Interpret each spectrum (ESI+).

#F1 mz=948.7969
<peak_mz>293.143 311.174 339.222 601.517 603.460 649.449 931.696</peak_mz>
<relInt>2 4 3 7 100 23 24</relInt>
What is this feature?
C61H106NO6+; most likely C61H102O6 as [M+NH4]+. No structure assigned. A better scan would help confirm this. RT 27.3 min.

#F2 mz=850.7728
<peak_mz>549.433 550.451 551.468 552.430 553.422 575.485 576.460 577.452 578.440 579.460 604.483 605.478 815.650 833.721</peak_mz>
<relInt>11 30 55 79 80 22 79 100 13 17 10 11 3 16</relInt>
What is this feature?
The ion is C53H102NO6+. The selected precursor is its M+2 isotope peak. RT 27.7 min.

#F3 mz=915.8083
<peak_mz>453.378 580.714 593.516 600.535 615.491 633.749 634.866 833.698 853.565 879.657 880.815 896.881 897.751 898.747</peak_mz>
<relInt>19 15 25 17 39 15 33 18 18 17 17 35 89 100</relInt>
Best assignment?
The ion is C57H107N2O6+. This ion alone may not settle the call. RT 27.6 min.

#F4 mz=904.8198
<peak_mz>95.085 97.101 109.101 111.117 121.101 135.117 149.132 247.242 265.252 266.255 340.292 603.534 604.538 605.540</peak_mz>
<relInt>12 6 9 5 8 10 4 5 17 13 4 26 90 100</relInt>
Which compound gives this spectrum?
Tentative composition C57H108NO6+. The selected precursor is its M+2 isotope peak. RT 28.1 min.

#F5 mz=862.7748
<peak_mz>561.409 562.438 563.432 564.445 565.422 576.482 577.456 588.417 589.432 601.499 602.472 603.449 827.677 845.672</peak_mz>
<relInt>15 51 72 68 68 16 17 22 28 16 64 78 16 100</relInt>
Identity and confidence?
The ion is C54H102NO6+. The selected precursor is its M+2 isotope peak. RT 27.4 min.

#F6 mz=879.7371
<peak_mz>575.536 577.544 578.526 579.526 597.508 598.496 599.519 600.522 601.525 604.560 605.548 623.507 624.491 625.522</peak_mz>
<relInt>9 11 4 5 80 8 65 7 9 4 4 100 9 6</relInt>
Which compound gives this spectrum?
The ion is C55H100NaO6+. A better scan would help confirm this. RT 27.6 min.

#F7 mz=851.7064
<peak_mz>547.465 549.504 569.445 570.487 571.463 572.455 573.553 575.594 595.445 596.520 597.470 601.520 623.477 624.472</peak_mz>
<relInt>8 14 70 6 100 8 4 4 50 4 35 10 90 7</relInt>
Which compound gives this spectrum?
Tentative composition C53H96NaO6+. A better scan would help confirm this. Much of the strong signal is not assigned to this ion. RT 27.2 min.

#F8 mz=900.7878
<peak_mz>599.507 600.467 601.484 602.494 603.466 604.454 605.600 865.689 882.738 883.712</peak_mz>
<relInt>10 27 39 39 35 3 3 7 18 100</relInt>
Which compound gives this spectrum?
The ion is C57H104NO6+. The selected precursor is its M+2 isotope peak. RT 27.2 min.

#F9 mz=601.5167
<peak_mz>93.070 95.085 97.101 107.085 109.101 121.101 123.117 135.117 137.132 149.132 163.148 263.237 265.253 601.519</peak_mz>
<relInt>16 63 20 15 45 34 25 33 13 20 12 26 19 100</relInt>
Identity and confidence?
Assigned ions: 263.237 C18H31O+, 135.117 C10H15+, 123.117 C9H15+, 121.101 C9H13+, 109.101 C8H13+, 95.085 C7H11+. Tentative composition C39H69O4+. RT 27.6 min.

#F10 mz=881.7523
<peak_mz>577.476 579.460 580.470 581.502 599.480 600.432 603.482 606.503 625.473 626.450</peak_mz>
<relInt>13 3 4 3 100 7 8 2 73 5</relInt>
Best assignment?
Tentative composition C55H102NaO6+. A better scan would help confirm this. Much of the strong signal is not assigned to this ion. RT 28.0 min.

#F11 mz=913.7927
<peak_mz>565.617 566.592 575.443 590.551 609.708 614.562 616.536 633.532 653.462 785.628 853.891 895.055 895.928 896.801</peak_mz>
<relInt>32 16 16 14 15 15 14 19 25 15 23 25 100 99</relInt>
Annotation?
Tentative composition C57H105N2O6+. This ion alone may not settle the call. RT 27.2 min.

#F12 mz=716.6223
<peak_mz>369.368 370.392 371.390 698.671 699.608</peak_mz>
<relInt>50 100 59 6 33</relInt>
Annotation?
Tentative composition C49H80NO2+. The selected precursor is its M+2 isotope peak. RT 27.8 min.

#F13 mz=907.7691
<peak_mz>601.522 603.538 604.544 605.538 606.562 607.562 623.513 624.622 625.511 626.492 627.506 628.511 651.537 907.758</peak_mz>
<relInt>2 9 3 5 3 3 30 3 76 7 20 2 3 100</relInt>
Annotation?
Tentative composition C57H104NaO6+. A better scan would help confirm this. RT 28.1 min.

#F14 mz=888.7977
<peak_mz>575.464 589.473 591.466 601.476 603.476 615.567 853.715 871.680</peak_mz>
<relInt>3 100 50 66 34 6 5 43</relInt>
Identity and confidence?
Tentative composition C56H106NO6+. A better scan would help confirm this. RT 27.8 min.

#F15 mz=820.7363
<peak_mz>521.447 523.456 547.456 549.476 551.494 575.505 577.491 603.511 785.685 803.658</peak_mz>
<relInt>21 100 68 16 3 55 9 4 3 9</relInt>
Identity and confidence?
The ion is C51H98NO6+. A better scan would help confirm this. RT 27.3 min.

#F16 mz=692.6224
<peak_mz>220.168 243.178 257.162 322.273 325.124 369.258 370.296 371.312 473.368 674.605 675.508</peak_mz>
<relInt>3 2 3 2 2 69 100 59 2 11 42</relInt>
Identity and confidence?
Tentative composition C47H80NO2+. The selected precursor is its M+2 isotope peak. RT 28.0 min.

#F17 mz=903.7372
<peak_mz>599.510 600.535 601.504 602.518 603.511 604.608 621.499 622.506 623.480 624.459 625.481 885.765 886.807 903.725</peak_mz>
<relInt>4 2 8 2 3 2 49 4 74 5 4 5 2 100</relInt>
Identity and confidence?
The ion is C57H100NaO6+. A better scan would help confirm this. Much of the strong signal is not assigned to this ion. RT 27.2 min.

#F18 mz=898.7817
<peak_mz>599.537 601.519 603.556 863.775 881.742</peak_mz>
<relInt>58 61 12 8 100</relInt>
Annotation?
Peaks explained: 601.519 C39H69O4+, 599.537 C40H71O3+. Tentative composition C57H104NO6+. RT 27.2 min.

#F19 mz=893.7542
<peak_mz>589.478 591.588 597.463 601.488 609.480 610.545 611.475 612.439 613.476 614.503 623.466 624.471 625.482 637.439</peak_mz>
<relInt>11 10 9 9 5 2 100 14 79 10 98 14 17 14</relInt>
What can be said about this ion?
The ion is C56H102NaO6+. A better scan would help confirm this. RT 27.9 min.

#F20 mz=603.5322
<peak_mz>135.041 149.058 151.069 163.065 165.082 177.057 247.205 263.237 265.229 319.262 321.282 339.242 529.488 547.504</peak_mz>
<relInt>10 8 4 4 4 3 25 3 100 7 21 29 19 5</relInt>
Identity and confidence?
Tentative composition C39H71O4+. A better scan would help confirm this. Much of the strong signal is not assigned to this ion. RT 28.1 min.

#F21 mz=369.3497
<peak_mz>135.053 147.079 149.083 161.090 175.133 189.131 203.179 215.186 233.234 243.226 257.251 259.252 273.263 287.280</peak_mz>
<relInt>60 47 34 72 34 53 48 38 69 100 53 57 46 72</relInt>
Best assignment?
The ion is C27H45+. A better scan would help confirm this. Much of the strong signal is not assigned to this ion. RT 27.7 min.

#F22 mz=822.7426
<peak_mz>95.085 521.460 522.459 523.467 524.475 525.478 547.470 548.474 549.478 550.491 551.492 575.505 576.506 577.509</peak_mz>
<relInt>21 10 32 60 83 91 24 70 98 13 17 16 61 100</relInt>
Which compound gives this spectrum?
Tentative composition C51H98NO6+. The selected precursor is its M+2 isotope peak. RT 27.1 min.

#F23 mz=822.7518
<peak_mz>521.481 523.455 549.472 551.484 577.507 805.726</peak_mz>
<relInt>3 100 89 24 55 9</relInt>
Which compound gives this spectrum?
The ion is C51H100NO6+. RT 27.7 min.

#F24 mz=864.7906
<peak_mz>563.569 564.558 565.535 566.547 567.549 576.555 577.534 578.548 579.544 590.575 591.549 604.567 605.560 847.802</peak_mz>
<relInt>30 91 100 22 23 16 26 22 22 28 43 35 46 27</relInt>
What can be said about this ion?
Tentative composition C54H104NO6+. The selected precursor is its M+2 isotope peak. RT 27.9 min.

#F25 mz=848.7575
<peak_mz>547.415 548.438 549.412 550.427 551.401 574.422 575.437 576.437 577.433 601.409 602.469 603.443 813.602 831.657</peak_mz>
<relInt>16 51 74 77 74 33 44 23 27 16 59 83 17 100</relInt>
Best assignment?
Tentative composition C53H100NO6+. The selected precursor is its M+2 isotope peak. RT 27.1 min.

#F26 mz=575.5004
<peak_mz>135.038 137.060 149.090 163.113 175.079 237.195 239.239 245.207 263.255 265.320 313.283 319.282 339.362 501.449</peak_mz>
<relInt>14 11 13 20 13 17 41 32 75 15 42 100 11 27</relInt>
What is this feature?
The ion is C37H67O4+. A better scan would help confirm this. RT 27.2 min.

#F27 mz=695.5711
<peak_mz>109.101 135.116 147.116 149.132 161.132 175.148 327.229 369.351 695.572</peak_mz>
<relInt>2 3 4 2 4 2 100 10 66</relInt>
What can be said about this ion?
Peaks explained: 369.351 C27H45+, 327.229 C20H32NaO2+, 161.132 C12H17+, 147.116 C11H15+. Probably CE 20:4, C47H76O2, as [M+Na]+. RT 28.0 min.

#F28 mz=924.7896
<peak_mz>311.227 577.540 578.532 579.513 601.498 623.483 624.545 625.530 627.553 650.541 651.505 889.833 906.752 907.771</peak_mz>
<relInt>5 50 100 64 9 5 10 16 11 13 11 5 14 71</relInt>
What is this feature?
The ion is C59H104NO6+. The selected precursor is its M+2 isotope peak. RT 27.3 min.

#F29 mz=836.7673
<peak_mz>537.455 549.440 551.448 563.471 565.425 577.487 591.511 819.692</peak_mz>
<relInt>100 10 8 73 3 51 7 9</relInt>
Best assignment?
The ion is C52H102NO6+. A better scan would help confirm this. Much of the strong signal is not assigned to this ion. RT 27.8 min.

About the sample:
Species: Homo sapiens
Mass spectrometer: LTQ Velos ETD
This injection: clinical group: undiagnosed disease network participant (proband or relative); method: LC-MS/MS lipidomics positive mode; material: blood plasma
Title: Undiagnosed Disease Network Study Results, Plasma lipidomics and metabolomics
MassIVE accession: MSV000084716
